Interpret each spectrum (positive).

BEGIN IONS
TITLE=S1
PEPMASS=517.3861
109.0672 12
149.1335 10 C11H17+
177.0998 9
223.1798 11
226.9524 11
233.1156 89
234.1179 18
235.1307 9 C12H20NaO3+
236.1328 9
247.1675 9
252.1208 9
306.1765 9
351.2378 11
389.2639 12 C22H38NaO4+
475.3408 9 C27H48NaO5+
507.8070 9
515.3886 14
517.3887 100 C30H54NaO5+ precursor
END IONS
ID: Ion C30H54NaO5+, likely [M+Na]+ of C30H54O5; structure open. This scan alone may not settle the call. tR 9.2 min.

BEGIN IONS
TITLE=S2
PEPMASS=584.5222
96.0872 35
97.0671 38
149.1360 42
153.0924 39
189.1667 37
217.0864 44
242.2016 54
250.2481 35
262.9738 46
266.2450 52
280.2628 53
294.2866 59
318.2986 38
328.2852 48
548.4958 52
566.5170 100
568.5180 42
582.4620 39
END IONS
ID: Ion formula probably C35H70NO5+. tR 9.3 min.

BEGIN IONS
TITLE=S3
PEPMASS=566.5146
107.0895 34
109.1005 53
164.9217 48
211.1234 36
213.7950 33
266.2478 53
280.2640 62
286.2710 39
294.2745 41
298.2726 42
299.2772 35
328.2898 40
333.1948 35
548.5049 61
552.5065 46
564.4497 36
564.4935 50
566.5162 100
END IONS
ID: Ion formula probably C35H68NO4+. tR 9.3 min.

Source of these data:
Study organism: Homo sapiens
Instrument: maXis
Preparation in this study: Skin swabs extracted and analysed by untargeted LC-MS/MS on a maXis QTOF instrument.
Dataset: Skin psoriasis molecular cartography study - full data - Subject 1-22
